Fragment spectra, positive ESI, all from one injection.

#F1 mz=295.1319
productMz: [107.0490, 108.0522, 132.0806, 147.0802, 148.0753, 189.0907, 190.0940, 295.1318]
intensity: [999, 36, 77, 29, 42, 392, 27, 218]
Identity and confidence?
C19H19O3+; most likely C19H18O3 as [M+H]+. No structure assigned. RT = 275 s.
Annotated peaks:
- m/z 107.0490 C7H7O+ loss of C12H12O2
- m/z 189.0907 C12H13O2+ loss of C7H6O
- m/z 295.1318 C19H19O3+ (precursor)
Possible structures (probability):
- 46% 1,7-bis(4-hydroxyphenyl)hepta-4E-6E-dien-3-one, O=C(C=CC=Cc1ccc(O)cc1)CCc1ccc(O)cc1 as [M+H]+
- 7% Tetrahydrobisdemethoxydiferuloylmethane, O=C(CCc1ccc(O)cc1)CC(=O)CCc1ccc(O)cc1 as [M+H-H2O]+
- 3% 7-(4-hydroxyphenyl)-1-phenylhept-1-ene-3,5-dione, O=C(C=Cc1ccccc1)CC(=O)CCc1ccc(O)cc1 as [M+H]+
- 44% something else

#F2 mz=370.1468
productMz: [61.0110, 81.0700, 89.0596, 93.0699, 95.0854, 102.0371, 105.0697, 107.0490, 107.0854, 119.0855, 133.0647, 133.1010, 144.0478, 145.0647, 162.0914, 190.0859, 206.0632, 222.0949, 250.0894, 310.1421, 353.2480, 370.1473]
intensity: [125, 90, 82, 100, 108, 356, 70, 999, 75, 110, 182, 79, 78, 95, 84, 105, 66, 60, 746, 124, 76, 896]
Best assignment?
Ranked ion formulas (unconfirmed): C21H24NO3S+ (96% of fragment height). The first would be C21H23NO3S as [M+H]+. Under C21H24NO3S+: main product ions: 310.1421 C19H20NO3+, 250.0894 C13H16NO2S+, 222.0949 C12H16NOS+, 206.0632 C11H12NOS+, 190.0859 C11H12NO2+, 162.0914 C10H12NO+, 145.0647 C10H9O+, 144.0478 C6H10NOS+, 133.1010 C10H13+, 133.0647 C9H9O+, 119.0855 C9H11+, 107.0854 C8H11+, 107.0490 C7H7O+, 105.0697 C8H9+, 102.0371 C4H8NS+, 95.0854 C7H11+, 93.0699 C7H9+, 81.0700 C6H9+, 61.0110 C2H5S+. RT = 276 s

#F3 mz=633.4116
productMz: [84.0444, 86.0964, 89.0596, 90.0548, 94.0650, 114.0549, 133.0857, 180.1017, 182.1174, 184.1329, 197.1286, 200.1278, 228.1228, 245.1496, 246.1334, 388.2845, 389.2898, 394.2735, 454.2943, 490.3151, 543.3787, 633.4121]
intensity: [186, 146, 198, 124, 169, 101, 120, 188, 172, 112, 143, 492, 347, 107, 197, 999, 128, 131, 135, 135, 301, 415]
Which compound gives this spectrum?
Ranked ion formulas (unconfirmed): C35H57N2O8+ (100% of fragment height). The first would be C35H56N2O8 as [M+H]+. Under C35H57N2O8+: main product ions: 543.3787 C32H51N2O5+, 490.3151 C28H44NO6+, 454.2943 C28H40NO4+, 394.2735 C26H36NO2+, 388.2845 C24H38NO3+, 246.1334 C11H20NO5+, 245.1496 C11H21N2O4+, 228.1228 C11H18NO4+, 200.1278 C10H18NO3+, 197.1286 C10H17N2O2+, 184.1329 C10H18NO2+, 182.1174 C10H16NO2+, 180.1017 C10H14NO2+, 114.0549 C5H8NO2+, 94.0650 C6H8N+, 90.0548 C3H8NO2+, 86.0964 C5H12N+, 84.0444 C4H6NO+. RT = 277 s

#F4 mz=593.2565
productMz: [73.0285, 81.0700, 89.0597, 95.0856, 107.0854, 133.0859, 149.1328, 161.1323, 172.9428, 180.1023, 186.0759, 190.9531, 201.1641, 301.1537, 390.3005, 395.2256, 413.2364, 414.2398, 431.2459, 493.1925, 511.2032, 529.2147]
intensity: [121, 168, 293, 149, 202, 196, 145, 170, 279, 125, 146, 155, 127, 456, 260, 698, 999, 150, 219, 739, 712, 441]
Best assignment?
Low-mass fragments fit 161.1323 C12H17+, 149.1328 C11H17+, 133.0859 C6H13O3+, 107.0854 C8H11+, 95.0856 C7H11+, 89.0597 C4H9O2+, 81.0700 C6H9+, 73.0285 C3H5O2+. Often a marker: 133.0859 (polyethylene glycol unit), 89.0597 (polyethylene glycol unit); isomers are possible. RT = 278 s

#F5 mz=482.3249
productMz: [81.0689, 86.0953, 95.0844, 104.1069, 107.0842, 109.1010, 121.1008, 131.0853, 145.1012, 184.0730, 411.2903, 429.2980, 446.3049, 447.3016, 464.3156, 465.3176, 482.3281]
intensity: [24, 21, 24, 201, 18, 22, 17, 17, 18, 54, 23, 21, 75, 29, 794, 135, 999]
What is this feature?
Losses from the precursor: H2O to 464.3156. Ranked ion formulas (unconfirmed): C30H44NO4+ (71% of fragment height); C23H49NO7P+ (71% of fragment height). The first would be C30H43NO4 as [M+H]+. Under C30H44NO4+: assigned ions: 464.3156 C30H42NO3+, 446.3049 C30H40NO2+, 104.1069 C5H14NO+. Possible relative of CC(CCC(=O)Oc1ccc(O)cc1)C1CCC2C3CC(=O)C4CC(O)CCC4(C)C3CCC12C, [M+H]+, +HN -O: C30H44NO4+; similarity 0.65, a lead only. RT = 278 s

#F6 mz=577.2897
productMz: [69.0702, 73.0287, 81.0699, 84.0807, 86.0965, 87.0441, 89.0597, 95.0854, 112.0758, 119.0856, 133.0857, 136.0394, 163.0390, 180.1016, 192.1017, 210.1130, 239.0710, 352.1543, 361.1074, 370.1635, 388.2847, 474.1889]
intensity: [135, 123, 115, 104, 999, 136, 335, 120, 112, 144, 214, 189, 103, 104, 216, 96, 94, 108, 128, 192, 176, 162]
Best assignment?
Low-mass fragments fit 119.0856 C9H11+, 112.0758 C6H10NO+, 95.0854 C7H11+, 89.0597 C4H9O2+, 87.0441 C4H7O2+, 86.0965 C5H12N+, 84.0807 C5H10N+, 81.0699 C6H9+, 73.0287 C3H5O2+, 69.0702 C5H9+. Often a marker: 89.0597 (polyethylene glycol unit), 86.0965 (leucine or isoleucine immonium); isomers are possible. Ranked ion formulas (unconfirmed): C33H41N2O7+ (100% of fragment height). RT = 279 s

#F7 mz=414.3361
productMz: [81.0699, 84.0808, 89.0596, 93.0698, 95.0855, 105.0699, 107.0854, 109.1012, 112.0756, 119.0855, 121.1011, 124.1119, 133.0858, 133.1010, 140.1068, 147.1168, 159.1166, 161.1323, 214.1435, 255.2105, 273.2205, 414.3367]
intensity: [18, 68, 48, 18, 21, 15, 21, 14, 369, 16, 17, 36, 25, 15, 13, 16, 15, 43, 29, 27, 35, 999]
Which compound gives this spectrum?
C27H44NO2+; most likely C27H43NO2 as [M+H]+. No structure assigned. RT = 279 s.
Annotated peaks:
- m/z 81.0699 C6H9+
- m/z 84.0808 C5H10N+
- m/z 93.0698 C7H9+
- m/z 95.0855 C7H11+
- m/z 107.0854 C8H11+
- m/z 112.0756 C6H10NO+
- m/z 119.0855 C9H11+
- m/z 121.1011 C9H13+
- m/z 124.1119 C8H14N+
- m/z 133.1010 C10H13+
- m/z 147.1168 C11H15+
- m/z 159.1166 C12H15+
- m/z 161.1323 C12H17+
- m/z 255.2105 C19H27+ loss of C8H17NO2
- m/z 273.2205 C19H29O+ loss of C8H15NO
- m/z 414.3367 C27H44NO2+ (precursor)
Possible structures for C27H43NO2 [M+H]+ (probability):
- 11% CC1C=CC2(NC1)OC1CC3C4CCC5CC(O)CCC5(C)C4CCC3(C)C1C2C (in silico)
- 6% CC1CNC2=C(C1)OC1CC3C4CCC5CC(O)CCC5(C)C4CCC3(C)C1C2C
- 5% CC1CN=C(C(C)C2CCC3C4CCC5CC(O)CCC5(C)C4CCC23C)C(=O)C1
- 78% something else

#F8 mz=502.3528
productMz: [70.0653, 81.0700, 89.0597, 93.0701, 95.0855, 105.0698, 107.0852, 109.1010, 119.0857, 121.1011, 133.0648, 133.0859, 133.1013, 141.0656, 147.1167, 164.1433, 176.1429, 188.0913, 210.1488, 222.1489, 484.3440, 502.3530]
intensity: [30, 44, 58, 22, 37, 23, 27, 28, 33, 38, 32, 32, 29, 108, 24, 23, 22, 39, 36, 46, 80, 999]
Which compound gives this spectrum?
Composition C30H48NO5+; not identified further. This scan alone may not settle the call. RT = 280 s.
Annotated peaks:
- m/z 70.0653 C4H8N+
- m/z 81.0700 C6H9+
- m/z 93.0701 C7H9+
- m/z 95.0855 C7H11+
- m/z 105.0698 C8H9+
- m/z 107.0852 C8H11+
- m/z 109.1010 C8H13+
- m/z 119.0857 C9H11+
- m/z 121.1011 C9H13+
- m/z 133.0648 C9H9O+
- m/z 133.1013 C10H13+
- m/z 147.1167 C11H15+
- m/z 164.1433 C11H18N+
- m/z 176.1429 C12H18N+
- m/z 188.0913 C8H14NO4+
- m/z 210.1488 C12H20NO2+
- m/z 222.1489 C13H20NO2+
- m/z 484.3440 C30H46NO4+ loss of H2O
- m/z 502.3530 C30H48NO5+ (precursor)

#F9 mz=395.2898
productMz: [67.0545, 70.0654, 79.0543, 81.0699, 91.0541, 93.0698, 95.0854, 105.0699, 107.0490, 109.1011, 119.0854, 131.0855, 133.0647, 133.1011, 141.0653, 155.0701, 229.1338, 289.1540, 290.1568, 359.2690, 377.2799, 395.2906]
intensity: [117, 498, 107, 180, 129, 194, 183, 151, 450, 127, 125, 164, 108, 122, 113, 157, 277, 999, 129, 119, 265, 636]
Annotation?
Best ion formula, uncertain: C22H39N2O4+. RT = 281 s.
Annotated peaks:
- m/z 67.0545 C5H7+
- m/z 70.0654 C4H8N+
- m/z 79.0543 C6H7+
- m/z 81.0699 C6H9+
- m/z 91.0541 C7H7+
- m/z 93.0698 C7H9+
- m/z 95.0854 C7H11+
- m/z 105.0699 C8H9+
- m/z 107.0490 C7H7O+
- m/z 109.1011 C8H13+
- m/z 119.0854 C9H11+
- m/z 131.0855 C10H11+
- m/z 133.0647 C9H9O+
- m/z 133.1011 C10H13+
- m/z 141.0653 C6H9N2O2+
- m/z 155.0701 C8H11O3+
- m/z 359.2690 C22H35N2O2+ loss of 2 H2O
- m/z 377.2799 C22H37N2O3+ loss of H2O
- m/z 395.2906 C22H39N2O4+ (precursor)

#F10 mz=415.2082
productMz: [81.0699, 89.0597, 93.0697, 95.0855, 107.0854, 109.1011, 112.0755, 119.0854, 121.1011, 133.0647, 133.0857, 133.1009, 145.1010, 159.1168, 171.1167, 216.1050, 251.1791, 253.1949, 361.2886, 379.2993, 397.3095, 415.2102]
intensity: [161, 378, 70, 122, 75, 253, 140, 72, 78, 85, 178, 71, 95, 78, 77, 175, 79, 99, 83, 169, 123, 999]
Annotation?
Best ion formula, uncertain: C22H32NaO6+. RT = 281 s.
Annotated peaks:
- m/z 81.0699 C6H9+
- m/z 93.0697 C7H9+
- m/z 95.0855 C7H11+
- m/z 107.0854 C8H11+
- m/z 109.1011 C8H13+
- m/z 119.0854 C9H11+
- m/z 121.1011 C9H13+
- m/z 133.0647 C9H9O+
- m/z 133.1009 C10H13+
- m/z 145.1010 C11H13+
- m/z 159.1168 C12H15+
- m/z 171.1167 C13H15+
- m/z 251.1791 C19H23+ loss of C3H9NaO6
- m/z 253.1949 C19H25+ loss of C3H7NaO6
- m/z 415.2102 C22H32NaO6+ (precursor)

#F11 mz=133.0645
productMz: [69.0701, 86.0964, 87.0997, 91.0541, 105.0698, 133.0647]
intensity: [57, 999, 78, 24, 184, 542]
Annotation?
Losses from the precursor: CO to 105.0698. Low-mass fragments fit 105.0698 C8H9+, 86.0964 C5H12N+, 69.0701 C5H9+. Often a marker: 86.0964 (leucine or isoleucine immonium); isomers are possible. RT = 282 s

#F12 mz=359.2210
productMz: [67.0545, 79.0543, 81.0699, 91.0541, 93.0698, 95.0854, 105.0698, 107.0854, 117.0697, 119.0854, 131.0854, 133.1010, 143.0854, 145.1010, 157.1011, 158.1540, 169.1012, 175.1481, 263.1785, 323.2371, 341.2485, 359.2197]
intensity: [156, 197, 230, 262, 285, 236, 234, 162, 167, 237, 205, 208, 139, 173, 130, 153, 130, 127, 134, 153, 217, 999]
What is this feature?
Best ion formula, uncertain: C20H32NaO4+. RT = 282 s.
Annotated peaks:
- m/z 67.0545 C5H7+
- m/z 79.0543 C6H7+
- m/z 81.0699 C6H9+
- m/z 91.0541 C7H7+
- m/z 93.0698 C7H9+
- m/z 95.0854 C7H11+
- m/z 105.0698 C8H9+
- m/z 107.0854 C8H11+
- m/z 117.0697 C9H9+
- m/z 119.0854 C9H11+
- m/z 131.0854 C10H11+
- m/z 133.1010 C10H13+
- m/z 143.0854 C11H11+
- m/z 145.1010 C11H13+
- m/z 157.1011 C12H13+
- m/z 169.1012 C13H13+ loss of C7H19NaO4
- m/z 175.1481 C13H19+ loss of C7H13NaO4
- m/z 263.1785 C20H23+ loss of H9NaO4
- m/z 359.2197 C20H32NaO4+ (precursor)

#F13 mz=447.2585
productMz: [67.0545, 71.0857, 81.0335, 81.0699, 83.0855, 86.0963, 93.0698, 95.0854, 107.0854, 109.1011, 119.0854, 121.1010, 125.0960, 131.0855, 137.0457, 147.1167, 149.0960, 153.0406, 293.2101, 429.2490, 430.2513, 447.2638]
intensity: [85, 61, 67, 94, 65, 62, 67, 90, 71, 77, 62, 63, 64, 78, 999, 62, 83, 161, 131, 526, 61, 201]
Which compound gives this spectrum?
Losses from the precursor: H2O to 429.2490. Low-mass fragments fit 149.0960 C10H13O+, 147.1167 C11H15+, 137.0457 C5H5N4O+, 131.0855 C10H11+, 125.0960 C8H13O+, 121.1010 C9H13+, 119.0854 C9H11+, 109.1011 C8H13+, 107.0854 C8H11+, 95.0854 C7H11+, 93.0698 C7H9+, 86.0963 C5H12N+, 83.0855 C6H11+, 81.0699 C6H9+, 81.0335 C5H5O+, 71.0857 C5H11+, 67.0545 C5H7+. Ranked ion formulas (unconfirmed): C23H35N4O5+ (100% of fragment height); C23H43O4S2+ (96% of fragment height). RT = 284 s

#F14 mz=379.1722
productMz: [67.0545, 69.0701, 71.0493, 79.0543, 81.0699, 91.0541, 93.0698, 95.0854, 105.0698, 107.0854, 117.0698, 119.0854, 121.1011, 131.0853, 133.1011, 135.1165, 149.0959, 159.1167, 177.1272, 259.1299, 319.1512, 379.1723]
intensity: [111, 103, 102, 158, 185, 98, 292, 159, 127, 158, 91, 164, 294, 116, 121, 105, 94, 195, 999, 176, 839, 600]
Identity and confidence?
Best ion formula, uncertain: C18H28NaO7+. RT = 284 s.
Annotated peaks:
- m/z 67.0545 C5H7+
- m/z 69.0701 C5H9+
- m/z 71.0493 C4H7O+
- m/z 79.0543 C6H7+
- m/z 81.0699 C6H9+
- m/z 91.0541 C7H7+
- m/z 93.0698 C7H9+
- m/z 95.0854 C7H11+
- m/z 105.0698 C8H9+
- m/z 107.0854 C8H11+
- m/z 117.0698 C9H9+
- m/z 119.0854 C9H11+
- m/z 121.1011 C9H13+
- m/z 131.0853 C10H11+
- m/z 133.1011 C10H13+
- m/z 135.1165 C10H15+
- m/z 149.0959 C10H13O+
- m/z 159.1167 C12H15+
- m/z 177.1272 C12H17O+
- m/z 259.1299 C14H20NaO3+ loss of C4H8O4
- m/z 319.1512 C16H24NaO5+ loss of C2H4O2
- m/z 379.1723 C18H28NaO7+ (precursor)

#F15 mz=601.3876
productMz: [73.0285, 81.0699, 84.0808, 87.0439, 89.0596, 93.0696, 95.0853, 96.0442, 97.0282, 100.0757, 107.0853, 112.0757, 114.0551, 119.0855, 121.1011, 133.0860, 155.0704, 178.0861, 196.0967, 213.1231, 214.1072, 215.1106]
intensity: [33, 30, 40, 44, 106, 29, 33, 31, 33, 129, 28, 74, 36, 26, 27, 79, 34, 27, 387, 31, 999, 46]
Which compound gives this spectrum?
Low-mass fragments fit 133.0860 C6H13O3+, 112.0757 C6H10NO+, 100.0757 C5H10NO+, 89.0596 C4H9O2+. Ranked ion formulas (unconfirmed): C31H57N2O7S+ (100% of fragment height). RT = 286 s

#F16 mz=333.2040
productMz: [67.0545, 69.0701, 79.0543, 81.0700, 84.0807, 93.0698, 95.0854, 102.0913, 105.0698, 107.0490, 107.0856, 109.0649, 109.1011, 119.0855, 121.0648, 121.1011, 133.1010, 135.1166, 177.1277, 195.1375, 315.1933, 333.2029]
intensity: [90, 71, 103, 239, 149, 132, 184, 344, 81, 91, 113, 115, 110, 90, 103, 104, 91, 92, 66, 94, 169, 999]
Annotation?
Losses from the precursor: H2O to 315.1933. Low-mass fragments fit 135.1166 C10H15+, 133.1010 C10H13+, 121.1011 C9H13+, 121.0648 C8H9O+, 119.0855 C9H11+, 109.1011 C8H13+, 109.0649 C7H9O+, 107.0856 C8H11+, 105.0698 C8H9+, 102.0913 C5H12NO+, 95.0854 C7H11+, 93.0698 C7H9+, 84.0807 C5H10N+, 81.0700 C6H9+, 79.0543 C6H7+, 69.0701 C5H9+, 67.0545 C5H7+. Often a marker: 84.0807 (lysine or pipecolate immonium); isomers are possible. RT = 286 s

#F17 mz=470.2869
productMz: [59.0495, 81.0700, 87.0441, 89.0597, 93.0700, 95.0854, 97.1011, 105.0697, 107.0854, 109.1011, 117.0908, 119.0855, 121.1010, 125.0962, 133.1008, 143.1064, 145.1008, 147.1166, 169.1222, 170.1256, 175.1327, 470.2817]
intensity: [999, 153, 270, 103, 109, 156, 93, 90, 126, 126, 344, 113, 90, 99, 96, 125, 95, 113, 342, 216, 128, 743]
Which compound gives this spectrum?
Low-mass fragments fit 147.1166 C11H15+, 145.1008 C11H13+, 133.1008 C10H13+, 125.0962 C8H13O+, 121.1010 C9H13+, 119.0855 C9H11+, 109.1011 C8H13+, 107.0854 C8H11+, 105.0697 C8H9+, 97.1011 C7H13+, 95.0854 C7H11+, 93.0700 C7H9+, 89.0597 C4H9O2+, 87.0441 C4H7O2+, 81.0700 C6H9+, 59.0495 C3H7O+. Ranked ion formulas (unconfirmed): C21H45NO8P+ (94% of fragment height); C28H40NO5+ (94% of fragment height). RT = 287 s

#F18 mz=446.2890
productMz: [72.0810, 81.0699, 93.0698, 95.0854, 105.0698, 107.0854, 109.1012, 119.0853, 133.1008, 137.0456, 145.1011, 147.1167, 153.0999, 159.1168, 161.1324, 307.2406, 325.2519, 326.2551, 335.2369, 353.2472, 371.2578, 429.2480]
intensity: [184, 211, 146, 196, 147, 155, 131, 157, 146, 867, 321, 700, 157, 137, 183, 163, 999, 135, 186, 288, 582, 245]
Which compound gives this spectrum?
C26H40NO5+; most likely C26H39NO5 as [M+H]+. No structure assigned. RT = 288 s.
Annotated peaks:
- m/z 72.0810 C4H10N+
- m/z 81.0699 C6H9+
- m/z 93.0698 C7H9+
- m/z 95.0854 C7H11+
- m/z 105.0698 C8H9+
- m/z 107.0854 C8H11+
- m/z 109.1012 C8H13+
- m/z 119.0853 C9H11+
- m/z 133.1008 C10H13+
- m/z 145.1011 C11H13+
- m/z 147.1167 C11H15+
- m/z 159.1168 C12H15+
- m/z 161.1324 C12H17+
- m/z 307.2406 C23H31+ loss of C3H9NO5
- m/z 325.2519 C23H33O+ loss of C3H7NO4
- m/z 335.2369 C24H31O+ loss of C2H9NO4
- m/z 353.2472 C24H33O2+ loss of C2H7NO3
- m/z 371.2578 C24H35O3+ loss of C2H5NO2

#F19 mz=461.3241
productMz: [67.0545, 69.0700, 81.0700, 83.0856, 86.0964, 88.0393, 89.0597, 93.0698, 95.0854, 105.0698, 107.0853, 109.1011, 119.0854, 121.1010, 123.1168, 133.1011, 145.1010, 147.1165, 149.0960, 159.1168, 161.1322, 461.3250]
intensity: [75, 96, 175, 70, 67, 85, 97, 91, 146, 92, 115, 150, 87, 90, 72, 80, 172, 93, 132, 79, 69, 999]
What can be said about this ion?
Low-mass fragments fit 161.1322 C12H17+, 159.1168 C12H15+, 149.0960 C10H13O+, 147.1165 C11H15+, 145.1010 C11H13+, 133.1011 C10H13+, 123.1168 C9H15+, 121.1010 C9H13+, 119.0854 C9H11+, 109.1011 C8H13+, 107.0853 C8H11+, 105.0698 C8H9+, 95.0854 C7H11+, 93.0698 C7H9+, 89.0597 C4H9O2+, 88.0393 C3H6NO2+, 86.0964 C5H12N+, 83.0856 C6H11+, 81.0700 C6H9+, 69.0700 C5H9+, 67.0545 C5H7+. Often a marker: 89.0597 (polyethylene glycol unit), 86.0964 (leucine or isoleucine immonium); isomers are possible. RT = 288 s

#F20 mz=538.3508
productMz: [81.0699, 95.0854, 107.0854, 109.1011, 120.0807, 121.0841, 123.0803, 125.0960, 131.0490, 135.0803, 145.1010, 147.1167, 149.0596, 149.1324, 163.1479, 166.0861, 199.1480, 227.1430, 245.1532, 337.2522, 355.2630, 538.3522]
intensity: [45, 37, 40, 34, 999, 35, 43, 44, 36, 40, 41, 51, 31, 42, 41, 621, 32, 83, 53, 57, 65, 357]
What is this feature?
Best ion formula, uncertain: C33H48NO5+. Class: Steroids and steroid derivatives. This scan alone may not settle the call. RT = 289 s.
Annotated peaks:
- m/z 81.0699 C6H9+
- m/z 107.0854 C8H11+
- m/z 120.0807 C8H10N+
- m/z 123.0803 C8H11O+
- m/z 125.0960 C8H13O+
- m/z 145.1010 C11H13+
- m/z 147.1167 C11H15+
- m/z 149.1324 C11H17+
- m/z 163.1479 C12H19+
- m/z 166.0861 C9H12NO2+
- m/z 227.1430 C16H19O+
- m/z 245.1532 C16H21O2+
- m/z 337.2522 C24H33O+
- m/z 355.2630 C24H35O2+ loss of C9H13NO3
- m/z 538.3522 C33H48NO5+ (precursor)

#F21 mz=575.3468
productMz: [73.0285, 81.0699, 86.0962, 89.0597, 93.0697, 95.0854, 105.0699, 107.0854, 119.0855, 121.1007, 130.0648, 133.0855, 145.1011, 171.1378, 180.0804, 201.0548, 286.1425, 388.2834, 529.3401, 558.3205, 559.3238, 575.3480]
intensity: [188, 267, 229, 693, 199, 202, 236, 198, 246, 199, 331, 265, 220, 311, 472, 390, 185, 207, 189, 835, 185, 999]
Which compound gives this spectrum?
Best ion formula, uncertain: C35H47N2O5+. RT = 289 s.
Annotated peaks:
- m/z 73.0285 C3H5O2+
- m/z 81.0699 C6H9+
- m/z 86.0962 C5H12N+
- m/z 93.0697 C7H9+
- m/z 95.0854 C7H11+
- m/z 105.0699 C8H9+
- m/z 107.0854 C8H11+
- m/z 119.0855 C9H11+
- m/z 121.1007 C9H13+
- m/z 130.0648 C9H8N+
- m/z 145.1011 C11H13+
- m/z 171.1378 C10H19O2+
- m/z 180.0804 C13H10N+
- m/z 201.0548 C12H9O3+
- m/z 286.1425 C17H20NO3+
- m/z 388.2834 C24H38NO3+ loss of C11H9NO2
- m/z 529.3401 C34H45N2O3+ loss of CH2O2
- m/z 558.3205 C35H44NO5+ loss of NH3
- m/z 575.3480 C35H47N2O5+ (precursor)

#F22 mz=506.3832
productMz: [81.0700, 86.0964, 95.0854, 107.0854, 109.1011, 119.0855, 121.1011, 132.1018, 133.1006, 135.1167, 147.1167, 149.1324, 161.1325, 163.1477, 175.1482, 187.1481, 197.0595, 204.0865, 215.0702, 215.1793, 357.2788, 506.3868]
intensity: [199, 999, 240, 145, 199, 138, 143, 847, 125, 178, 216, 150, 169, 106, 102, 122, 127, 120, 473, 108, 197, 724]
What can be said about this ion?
Tentatively Ile-CDCA, CCC(C)C(NC(=O)CCC(C)C1CCC2C3C(O)CC4CC(O)CCC4(C)C3CCC12C)C(=O)O or a related isomer (C30H51NO5, [M+H]+). RT = 289 s.
Annotated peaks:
- m/z 81.0700 C6H9+
- m/z 86.0964 C5H12N+
- m/z 95.0854 C7H11+
- m/z 107.0854 C8H11+
- m/z 109.1011 C8H13+
- m/z 119.0855 C9H11+
- m/z 121.1011 C9H13+
- m/z 132.1018 C6H14NO2+
- m/z 133.1006 C10H13+
- m/z 135.1167 C10H15+
- m/z 147.1167 C11H15+
- m/z 149.1324 C11H17+
- m/z 161.1325 C12H17+
- m/z 163.1477 C12H19+
- m/z 175.1482 C13H19+
- m/z 187.1481 C14H19+
- m/z 197.0595 C13H9O2+
- m/z 204.0865 C8H14NO5+
- m/z 215.0702 C13H11O3+
- m/z 215.1793 C16H23+
- m/z 357.2788 C24H37O2+ loss of C6H15NO3
- m/z 506.3868 C30H52NO5+ (precursor)

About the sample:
Organism or sample type: Homo sapiens
Mass spectrometer: Q Exactive
Study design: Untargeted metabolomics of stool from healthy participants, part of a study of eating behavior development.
Material: stool
Clinical group: healthy
Method: C18 RP-UHPLC, Q Exactive, positive mode
Extract: ethanol-water (9:1)
Data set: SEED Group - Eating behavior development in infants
Tags: Metabolomics
